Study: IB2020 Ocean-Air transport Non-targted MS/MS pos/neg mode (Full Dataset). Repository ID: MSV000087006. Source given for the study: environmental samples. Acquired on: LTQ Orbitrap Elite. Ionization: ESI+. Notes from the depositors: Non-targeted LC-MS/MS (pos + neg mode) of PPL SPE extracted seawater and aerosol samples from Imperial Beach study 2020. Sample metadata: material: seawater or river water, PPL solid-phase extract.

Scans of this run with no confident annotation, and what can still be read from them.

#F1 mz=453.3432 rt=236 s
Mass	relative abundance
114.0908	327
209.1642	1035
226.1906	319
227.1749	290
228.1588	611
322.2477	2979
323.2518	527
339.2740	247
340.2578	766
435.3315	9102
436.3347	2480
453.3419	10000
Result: Mass differences fit H2O to 435.3315. Fragment formulas: 435.3315 C24H43N4O3+, 340.2578 C18H34N3O3+, 322.2477 C18H32N3O2+, 228.1588 C12H22NO3+, 209.1642 C12H21N2O+. [M+H]+ of C24H44N4O4; best candidate, uncertain: O=C1CCCCCNC(=O)CCCCCNC(=O)CCCCCNC(=O)CCCCCN1. Class: Lactams.
Possible structures for C24H44N4O4 [M+H]+ (probability): O=C1CCCCCNC(=O)CCCCCNC(=O)CCCCCNC(=O)CCCCCN1: 0.65; other: 0.35

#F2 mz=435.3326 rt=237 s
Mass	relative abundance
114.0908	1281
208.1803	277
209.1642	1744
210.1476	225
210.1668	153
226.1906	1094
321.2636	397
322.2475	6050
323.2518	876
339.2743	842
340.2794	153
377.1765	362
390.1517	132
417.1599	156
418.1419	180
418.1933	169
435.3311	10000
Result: Tentative composition C24H43N4O3+.

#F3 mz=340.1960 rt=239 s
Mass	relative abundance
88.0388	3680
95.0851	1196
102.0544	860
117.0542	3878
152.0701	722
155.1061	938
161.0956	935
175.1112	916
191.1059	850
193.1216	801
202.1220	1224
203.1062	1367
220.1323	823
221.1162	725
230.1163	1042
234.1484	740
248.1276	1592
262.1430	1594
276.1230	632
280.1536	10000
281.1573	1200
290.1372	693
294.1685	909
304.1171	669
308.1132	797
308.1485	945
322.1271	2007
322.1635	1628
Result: Tentative composition C14H30NO8+. A better scan would help confirm this.

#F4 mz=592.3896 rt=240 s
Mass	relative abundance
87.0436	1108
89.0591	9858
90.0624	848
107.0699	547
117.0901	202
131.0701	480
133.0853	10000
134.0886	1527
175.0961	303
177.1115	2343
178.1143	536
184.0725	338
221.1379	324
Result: C26H58NO13+; most likely C26H54O13 as [M+NH4]+. No structure assigned. Class: Organooxygen compounds.
Possible structures for C26H54O13 [M+NH4]+ (probability): CCOCCOCCOCCOCCOCCOCCOCCOCCOCCOCCOCCOCCO: 0.43; OCCOCCOCCOCCOCCOCCCCOCCOCCOCCOCCOCCOCCO: 0.05; other: 0.52

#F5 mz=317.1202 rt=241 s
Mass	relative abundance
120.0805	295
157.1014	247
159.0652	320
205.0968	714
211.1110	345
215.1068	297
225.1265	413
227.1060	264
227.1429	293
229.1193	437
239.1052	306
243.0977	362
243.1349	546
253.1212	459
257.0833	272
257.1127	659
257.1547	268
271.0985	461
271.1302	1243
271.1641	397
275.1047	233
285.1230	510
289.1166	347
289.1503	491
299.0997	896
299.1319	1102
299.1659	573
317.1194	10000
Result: Reads as calcium adduct ion (CaC12H25N2O3S+).

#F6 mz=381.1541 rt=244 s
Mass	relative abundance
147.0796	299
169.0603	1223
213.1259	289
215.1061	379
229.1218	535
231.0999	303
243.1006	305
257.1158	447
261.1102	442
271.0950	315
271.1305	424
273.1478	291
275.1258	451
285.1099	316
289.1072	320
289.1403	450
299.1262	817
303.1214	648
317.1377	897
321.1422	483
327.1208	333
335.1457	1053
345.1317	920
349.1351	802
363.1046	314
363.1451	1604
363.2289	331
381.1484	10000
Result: Mass differences fit 2 H2O to 345.1317, 3 H2O to 327.1208, CH2O2 + H2O to 317.1377. By mass alone: 169.0603 C7H9N2O3+, 147.0796 C10H11O+. No confident formula. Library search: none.

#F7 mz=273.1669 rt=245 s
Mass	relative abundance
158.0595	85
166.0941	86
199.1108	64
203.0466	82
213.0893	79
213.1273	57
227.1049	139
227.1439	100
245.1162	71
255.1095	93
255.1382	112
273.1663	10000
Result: Ion formula C12H26NaO5+; adduct and structure open. This ion alone may not settle the call.

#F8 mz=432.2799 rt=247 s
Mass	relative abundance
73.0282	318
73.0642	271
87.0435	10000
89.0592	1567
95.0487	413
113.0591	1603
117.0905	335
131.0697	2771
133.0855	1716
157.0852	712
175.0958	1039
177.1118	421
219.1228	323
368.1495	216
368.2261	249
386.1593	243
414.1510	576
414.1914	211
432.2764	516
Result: [M+NH4]+ of C18H38O10; best candidate, uncertain: Nonaethylene glycol, OCCOCCOCCOCCOCCOCCOCCOCCOCCO. Class: Organooxygen compounds.
Possible structures for C18H38O10 [M+NH4]+ (probability): Nonaethylene glycol, OCCOCCOCCOCCOCCOCCOCCOCCOCCO: 0.64; other: 0.36

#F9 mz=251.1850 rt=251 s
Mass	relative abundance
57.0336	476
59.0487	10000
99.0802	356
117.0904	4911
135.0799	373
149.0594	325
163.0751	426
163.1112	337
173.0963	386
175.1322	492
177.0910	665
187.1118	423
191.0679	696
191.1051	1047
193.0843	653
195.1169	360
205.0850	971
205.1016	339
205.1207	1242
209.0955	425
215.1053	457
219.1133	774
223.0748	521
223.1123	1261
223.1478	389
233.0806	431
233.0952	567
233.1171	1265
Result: [M+H]+ of C12H26O5; a weak lead is Tetrapropylene glycol, CC(O)COC(C)COC(C)COC(C)CO or something close to it. Class: Organooxygen compounds.
Possible structures for C12H26O5 [M+H]+ (probability): Tetrapropylene glycol, CC(O)COC(C)COC(C)COC(C)CO: 0.26; CC(O)COCC(C)OC(C)COCC(C)O: 0.11; other: 0.63

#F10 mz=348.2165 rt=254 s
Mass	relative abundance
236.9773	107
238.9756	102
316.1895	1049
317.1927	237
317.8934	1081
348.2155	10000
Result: Mass differences fit CH4O to 316.1895. Tentative composition C20H30NO4+.

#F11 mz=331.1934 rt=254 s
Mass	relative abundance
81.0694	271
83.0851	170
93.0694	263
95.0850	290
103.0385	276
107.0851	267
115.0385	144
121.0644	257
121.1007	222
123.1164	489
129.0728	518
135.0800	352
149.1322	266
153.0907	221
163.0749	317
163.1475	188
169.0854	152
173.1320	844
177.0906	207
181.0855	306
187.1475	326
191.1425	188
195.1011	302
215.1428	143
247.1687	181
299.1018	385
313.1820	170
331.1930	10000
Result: Mass differences fit H2O to 313.1820. By mass alone: 173.1320 C13H17+, 149.1322 C11H17+, 123.1164 C9H15+, 107.0851 C8H11+, 103.0385 C4H7O3+, 95.0850 C7H11+, 93.0694 C7H9+, 81.0694 C6H9+. Tentative formulas, best first: C17H31O4S+ (94% of fragment height). If right, neutral C17H30O4S, [M+H]+. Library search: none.

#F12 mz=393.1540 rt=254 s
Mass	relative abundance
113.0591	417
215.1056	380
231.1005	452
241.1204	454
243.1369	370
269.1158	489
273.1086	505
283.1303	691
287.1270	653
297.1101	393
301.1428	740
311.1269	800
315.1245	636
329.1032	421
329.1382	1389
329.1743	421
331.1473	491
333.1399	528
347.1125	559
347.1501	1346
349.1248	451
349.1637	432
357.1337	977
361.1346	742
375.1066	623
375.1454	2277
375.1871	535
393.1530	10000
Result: Mass differences fit CO2 to 349.1637, C6H10O5 to 231.1005. Main product ions: 311.1269 C19H19O4+, 301.1428 C18H21O4+, 287.1270 C17H19O4+, 269.1158 C17H17O3+. C20H25O8+; most likely C20H24O8 as [M+H]+. No structure assigned.

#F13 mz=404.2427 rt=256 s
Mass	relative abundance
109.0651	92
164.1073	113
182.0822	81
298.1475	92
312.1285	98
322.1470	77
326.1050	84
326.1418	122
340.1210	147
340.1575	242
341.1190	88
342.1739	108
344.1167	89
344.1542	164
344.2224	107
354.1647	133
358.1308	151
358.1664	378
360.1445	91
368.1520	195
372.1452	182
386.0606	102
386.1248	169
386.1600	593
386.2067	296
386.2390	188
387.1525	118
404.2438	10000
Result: Reads as calcium adduct ion (CaC17H38N3O5+).

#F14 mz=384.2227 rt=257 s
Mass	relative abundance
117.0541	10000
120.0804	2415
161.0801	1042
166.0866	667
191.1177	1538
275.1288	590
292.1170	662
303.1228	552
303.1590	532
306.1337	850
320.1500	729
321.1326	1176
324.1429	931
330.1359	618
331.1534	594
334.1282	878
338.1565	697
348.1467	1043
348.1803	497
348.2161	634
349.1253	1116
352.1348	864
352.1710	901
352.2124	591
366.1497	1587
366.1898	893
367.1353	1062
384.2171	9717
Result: By mass alone: 161.0801 C7H13O4+, 120.0804 C8H10N+, 117.0541 C5H9O3+. No confident formula. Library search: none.

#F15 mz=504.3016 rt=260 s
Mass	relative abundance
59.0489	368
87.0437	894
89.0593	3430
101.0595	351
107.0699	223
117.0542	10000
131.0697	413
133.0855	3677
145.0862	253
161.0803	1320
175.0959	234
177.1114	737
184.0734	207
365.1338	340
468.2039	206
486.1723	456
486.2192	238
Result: [M+NH4]+ of C21H42O12, probably COC(=O)COCCOCCOCCOCCOCCOCCOCCOCCOCCO. Class: Carboxylic acids and derivatives.
Possible structures for C21H42O12 [M+NH4]+ (probability): COC(=O)COCCOCCOCCOCCOCCOCCOCCOCCOCCO: 0.78; other: 0.22
